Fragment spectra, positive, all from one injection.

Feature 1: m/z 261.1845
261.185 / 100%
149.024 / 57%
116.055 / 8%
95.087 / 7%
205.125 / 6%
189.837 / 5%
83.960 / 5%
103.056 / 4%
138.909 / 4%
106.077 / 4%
Ion formula probably C17H25O2+. A better scan would help confirm this. Retention 0.1 min.

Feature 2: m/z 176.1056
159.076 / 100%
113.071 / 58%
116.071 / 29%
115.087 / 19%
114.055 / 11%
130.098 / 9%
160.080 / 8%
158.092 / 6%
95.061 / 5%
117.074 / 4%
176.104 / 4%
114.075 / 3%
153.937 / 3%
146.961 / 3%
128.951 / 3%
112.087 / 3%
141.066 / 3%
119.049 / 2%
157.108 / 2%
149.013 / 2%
Unassigned. Retention 0.5 min.

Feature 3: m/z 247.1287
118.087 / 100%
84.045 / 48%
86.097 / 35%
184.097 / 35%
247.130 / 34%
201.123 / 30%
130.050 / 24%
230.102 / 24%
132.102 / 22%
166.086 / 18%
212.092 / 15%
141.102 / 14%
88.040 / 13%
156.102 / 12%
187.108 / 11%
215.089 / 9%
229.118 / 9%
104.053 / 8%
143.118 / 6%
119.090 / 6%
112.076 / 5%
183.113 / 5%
C10H19N2O5+; most likely C10H18N2O5 as [M+H]+. No structure assigned. A better scan would help confirm this. Retention 0.6 min.
Peaks: 247.130 C10H19N2O5+ (precursor); 230.102 C10H16NO5+; 229.118 C10H17N2O4+; 212.092 C10H14NO4+; 201.123 C9H17N2O3+; 187.108 C8H15N2O3+; 184.097 C9H14NO3+; 183.113 C9H15N2O2+; 166.086 C9H12NO2+; 156.102 C8H14NO2+; 143.118 C7H15N2O+; 141.102 C7H13N2O+; 132.102 C6H14NO2+; 130.050 C5H8NO3+; 118.087 C5H12NO2+; 112.076 C6H10NO+; 88.040 C3H6NO2+; 86.097 C5H12N+; 84.045 C4H6NO+
Chance of each structure for C10H18N2O5 [M+H]+: gamma-glutamylvaline, CC(C)C(NC(=O)CCC(N)C(=O)O)C(=O)O, p=7%; 2-amino-5-[[(1S)-1-carboxybutyl]amino]-5-oxopentanoic acid, CCCC(NC(=O)CCC(N)C(=O)O)C(=O)O, p=5%; something else, p=88%

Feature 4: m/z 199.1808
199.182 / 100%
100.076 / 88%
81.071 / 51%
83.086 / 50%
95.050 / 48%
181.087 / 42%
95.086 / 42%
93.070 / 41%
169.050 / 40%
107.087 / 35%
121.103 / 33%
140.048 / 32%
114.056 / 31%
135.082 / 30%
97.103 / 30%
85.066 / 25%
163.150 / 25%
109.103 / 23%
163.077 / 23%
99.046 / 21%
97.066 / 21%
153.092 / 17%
Ion formula probably C11H23N2O+. Another ion of the same compound would help confirm this. Retention 0.1 min.

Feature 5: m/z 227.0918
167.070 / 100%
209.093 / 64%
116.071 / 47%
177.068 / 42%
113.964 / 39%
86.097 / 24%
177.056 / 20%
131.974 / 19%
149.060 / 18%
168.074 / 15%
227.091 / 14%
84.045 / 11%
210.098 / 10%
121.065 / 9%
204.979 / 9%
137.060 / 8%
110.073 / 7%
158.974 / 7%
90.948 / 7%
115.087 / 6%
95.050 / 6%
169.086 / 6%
Losses from the precursor: C2H4O2 to 167.070. By mass alone: 121.065 C8H9O+, 116.071 C5H10NO2+, 115.087 C5H11N2O+, 95.050 C6H7O+, 84.045 C4H6NO+. Retention 0.5 min.

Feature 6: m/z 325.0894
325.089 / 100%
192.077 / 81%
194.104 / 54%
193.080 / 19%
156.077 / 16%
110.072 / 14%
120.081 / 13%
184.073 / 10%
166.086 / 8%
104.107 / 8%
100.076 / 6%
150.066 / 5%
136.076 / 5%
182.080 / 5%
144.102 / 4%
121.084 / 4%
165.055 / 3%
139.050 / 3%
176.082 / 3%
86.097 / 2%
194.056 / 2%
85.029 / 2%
By mass alone: 156.077 C6H10N3O2+, 144.102 C7H14NO2+, 136.076 C8H10NO+, 120.081 C8H10N+, 110.072 C5H8N3+, 104.107 C5H14NO+, 100.076 C5H10NO+. Retention 0.6 min.

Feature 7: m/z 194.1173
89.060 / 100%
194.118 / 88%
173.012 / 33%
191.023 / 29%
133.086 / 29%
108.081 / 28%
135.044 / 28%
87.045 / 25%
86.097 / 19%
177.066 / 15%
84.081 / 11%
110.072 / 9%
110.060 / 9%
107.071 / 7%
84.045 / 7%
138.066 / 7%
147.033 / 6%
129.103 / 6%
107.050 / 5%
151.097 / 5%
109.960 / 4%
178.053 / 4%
C11H16NO2+; most likely C11H15NO2 as [M+H]+. No structure assigned. Retention 0.5 min.
Peaks: 194.118 C11H16NO2+ (precursor); 135.044 C8H7O2+; 110.060 C6H8NO+; 108.081 C7H10N+; 107.050 C7H7O+; 87.045 C4H7O2+; 86.097 C5H12N+; 84.081 C5H10N+; 84.045 C4H6NO+

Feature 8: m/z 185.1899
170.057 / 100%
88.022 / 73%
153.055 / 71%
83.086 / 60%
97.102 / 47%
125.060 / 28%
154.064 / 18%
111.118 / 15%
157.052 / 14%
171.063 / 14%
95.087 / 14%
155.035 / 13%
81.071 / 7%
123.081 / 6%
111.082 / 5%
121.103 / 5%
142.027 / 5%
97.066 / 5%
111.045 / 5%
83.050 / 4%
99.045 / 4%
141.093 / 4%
C12H25O+; most likely C12H24O as [M+H]+. No structure assigned. Some main peaks are unassigned, so the spectrum may be mixed. Retention 0.4 min.

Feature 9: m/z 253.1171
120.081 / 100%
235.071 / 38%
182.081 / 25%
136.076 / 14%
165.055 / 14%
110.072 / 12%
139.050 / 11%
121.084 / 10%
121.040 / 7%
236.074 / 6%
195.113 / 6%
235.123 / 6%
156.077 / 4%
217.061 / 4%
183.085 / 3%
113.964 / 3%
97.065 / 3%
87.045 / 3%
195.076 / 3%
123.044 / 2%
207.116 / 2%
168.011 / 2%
Ion formula probably C12H17N2O4+. A better scan would help confirm this. Retention 0.5 min.
Peaks: 195.113 C10H15N2O2+; 182.081 C9H12NO3+; 165.055 C9H9O3+; 139.050 C6H7N2O2+; 136.076 C8H10NO+; 121.040 C6H5N2O+; 120.081 C8H10N+

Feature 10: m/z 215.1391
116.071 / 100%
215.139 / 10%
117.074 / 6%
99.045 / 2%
Ion formula probably C10H19N2O3+. Retention 0.6 min.
Peaks: 215.139 C10H19N2O3+ (precursor); 116.071 C5H10NO2+

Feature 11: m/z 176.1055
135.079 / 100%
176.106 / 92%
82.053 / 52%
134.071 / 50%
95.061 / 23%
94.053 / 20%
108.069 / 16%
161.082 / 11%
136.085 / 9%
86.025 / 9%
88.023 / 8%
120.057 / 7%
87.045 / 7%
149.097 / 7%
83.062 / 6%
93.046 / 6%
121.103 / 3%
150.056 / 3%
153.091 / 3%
By mass alone: 134.071 C7H8N3+. Retention 0.1 min.

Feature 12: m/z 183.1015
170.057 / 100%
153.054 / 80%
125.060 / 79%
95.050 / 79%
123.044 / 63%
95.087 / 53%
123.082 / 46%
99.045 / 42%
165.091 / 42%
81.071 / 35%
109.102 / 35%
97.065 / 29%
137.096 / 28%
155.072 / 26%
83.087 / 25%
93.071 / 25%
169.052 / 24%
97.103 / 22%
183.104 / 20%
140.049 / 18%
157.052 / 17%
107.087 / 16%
C10H15O3+; most likely C10H14O3 as [M+H]+. No structure assigned. Retention 0.5 min.
Peaks: 183.104 C10H15O3+ (precursor); 165.091 C10H13O2+; 153.054 C8H9O3+; 137.096 C9H13O+; 125.060 C7H9O2+; 123.044 C7H7O2+; 109.102 C8H13+; 99.045 C5H7O2+; 97.065 C6H9O+; 95.050 C6H7O+; 81.071 C6H9+

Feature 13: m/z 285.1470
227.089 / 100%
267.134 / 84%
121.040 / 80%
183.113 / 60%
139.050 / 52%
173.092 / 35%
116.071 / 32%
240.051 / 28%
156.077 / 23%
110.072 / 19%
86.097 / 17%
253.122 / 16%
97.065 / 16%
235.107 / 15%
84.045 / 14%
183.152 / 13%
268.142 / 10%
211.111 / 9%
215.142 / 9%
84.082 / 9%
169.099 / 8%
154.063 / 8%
Losses from the precursor: CH4O to 253.122. By mass alone: 110.072 C5H8N3+, 97.065 C6H9O+, 86.097 C5H12N+, 84.045 C4H6NO+. Retention 0.6 min.

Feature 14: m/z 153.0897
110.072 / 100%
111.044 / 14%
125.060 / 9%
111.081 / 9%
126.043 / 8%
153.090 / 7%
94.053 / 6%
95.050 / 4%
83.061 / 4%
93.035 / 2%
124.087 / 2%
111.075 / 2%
C9H13O2+; most likely C9H12O2 as [M+H]+. No structure assigned. Retention 0.3 min.

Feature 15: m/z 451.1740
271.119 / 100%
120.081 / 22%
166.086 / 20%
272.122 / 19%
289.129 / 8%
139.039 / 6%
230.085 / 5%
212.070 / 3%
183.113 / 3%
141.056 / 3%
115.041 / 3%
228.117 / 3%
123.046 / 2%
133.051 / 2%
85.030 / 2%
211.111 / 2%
By mass alone: 139.039 C7H7O3+, 120.081 C8H10N+. Retention 0.6 min.

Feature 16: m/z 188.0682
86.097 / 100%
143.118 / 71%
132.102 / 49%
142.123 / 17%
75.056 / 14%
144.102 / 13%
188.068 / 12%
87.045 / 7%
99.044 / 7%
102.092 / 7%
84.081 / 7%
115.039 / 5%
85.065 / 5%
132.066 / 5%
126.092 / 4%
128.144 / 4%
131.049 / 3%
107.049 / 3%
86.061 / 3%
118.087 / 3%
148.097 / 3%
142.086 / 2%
The ion is C9H11NNaO2+. Another ion of the same compound would help confirm this. Some main peaks are unassigned, so the spectrum may be mixed. Retention 0.6 min.

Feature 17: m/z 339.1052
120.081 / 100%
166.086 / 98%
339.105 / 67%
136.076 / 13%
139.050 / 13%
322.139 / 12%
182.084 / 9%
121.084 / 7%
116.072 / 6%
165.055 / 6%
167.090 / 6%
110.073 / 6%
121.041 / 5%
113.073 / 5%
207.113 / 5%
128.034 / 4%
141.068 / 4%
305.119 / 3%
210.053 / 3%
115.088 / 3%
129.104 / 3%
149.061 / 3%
By mass alone: 139.050 C6H7N2O2+, 136.076 C8H10NO+, 120.081 C8H10N+. Retention 0.6 min.

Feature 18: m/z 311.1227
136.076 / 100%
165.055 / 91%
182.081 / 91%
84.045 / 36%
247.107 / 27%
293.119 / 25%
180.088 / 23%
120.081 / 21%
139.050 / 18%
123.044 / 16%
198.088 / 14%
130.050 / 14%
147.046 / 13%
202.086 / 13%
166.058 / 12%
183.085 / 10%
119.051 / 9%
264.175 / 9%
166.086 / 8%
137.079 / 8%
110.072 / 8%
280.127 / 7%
[M+H]+ of C14H18N2O6, probably Glutamyltyrosine, NC(CCC(=O)NC(Cc1ccc(O)cc1)C(=O)O)C(=O)O. Retention 0.6 min.
Peaks: 247.107 C13H15N2O3+; 202.086 C12H12NO2+; 198.088 C10H14O4+•; 182.081 C9H12NO3+ from *NC(Cc1ccc(O)cc1)C(=O)O; 166.086 C9H12NO2+; 165.055 C9H9O3+ from *C(Cc1ccc(O)cc1)C(=O)O; 139.050 C6H7N2O2+; 136.076 C8H10NO+ tyrosine immonium; 130.050 C5H8NO3+ from *C(=O)CCC(N)C(=O)O; 123.044 C7H7O2+; 120.081 C8H10N+ phenylalanine immonium; 84.045 C4H6NO+
Chance of each structure for C14H18N2O6 [M+H]+: Glutamyltyrosine, NC(CCC(=O)NC(Cc1ccc(O)cc1)C(=O)O)C(=O)O, p=88%; something else, p=12%

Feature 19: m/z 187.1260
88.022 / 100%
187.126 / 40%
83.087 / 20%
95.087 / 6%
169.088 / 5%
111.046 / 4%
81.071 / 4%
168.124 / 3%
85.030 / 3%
[M+H]+ of C9H18N2S, probably 3-cyclohexyl-1,1-dimethylthiourea, CN(C)C(=S)NC1CCCCC1. A better scan would help confirm this. Retention 0.4 min.
Peaks: 187.126 C9H19N2S+ (precursor); 88.022 C3H6NS+
Chance of each structure for C9H18N2S [M+H]+: 3-cyclohexyl-1,1-dimethylthiourea, CN(C)C(=S)NC1CCCCC1, p=71%; something else, p=29%

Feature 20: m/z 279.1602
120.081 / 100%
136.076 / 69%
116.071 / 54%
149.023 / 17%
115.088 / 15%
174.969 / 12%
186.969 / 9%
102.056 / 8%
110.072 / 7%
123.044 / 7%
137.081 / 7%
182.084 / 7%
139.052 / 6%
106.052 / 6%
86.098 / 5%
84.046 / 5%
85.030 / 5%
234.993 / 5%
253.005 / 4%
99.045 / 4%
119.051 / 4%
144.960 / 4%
By mass alone: 123.044 C7H7O2+, 120.081 C8H10N+, 116.071 C5H10NO2+, 110.072 C5H8N3+, 102.056 C4H8NO2+. Retention 0.5 min.

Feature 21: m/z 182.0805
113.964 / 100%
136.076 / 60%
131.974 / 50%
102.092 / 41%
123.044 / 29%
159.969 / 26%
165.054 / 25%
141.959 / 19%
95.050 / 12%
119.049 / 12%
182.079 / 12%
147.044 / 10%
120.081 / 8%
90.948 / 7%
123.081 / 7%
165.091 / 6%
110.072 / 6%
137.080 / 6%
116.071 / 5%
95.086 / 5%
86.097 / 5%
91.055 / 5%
The ion is C9H12NO3+. A better scan would help confirm this. Some main peaks are unassigned, so the spectrum may be mixed. Retention 0.6 min.

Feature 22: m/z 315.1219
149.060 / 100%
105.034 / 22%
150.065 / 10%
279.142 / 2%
[M+H]+ of C18H18O5; probably Diethylene glycol dibenzoate, O=C(OCCOCCOC(=O)c1ccccc1)c1ccccc1 or a near isomer. Retention 0.1 min.
Peaks: 149.060 C9H9O2+; 105.034 C7H5O+
Chance of each structure for C18H18O5 [M+H]+: Diethylene glycol dibenzoate, O=C(OCCOCCOC(=O)c1ccccc1)c1ccccc1, p=42%; something else, p=58%

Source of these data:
Listed for the study as a whole: Homo sapiens, environmental samples
Instrument: Orbitrap (Q-Exactive)
Study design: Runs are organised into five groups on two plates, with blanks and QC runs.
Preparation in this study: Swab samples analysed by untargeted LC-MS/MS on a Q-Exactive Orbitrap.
Sample: material: swab
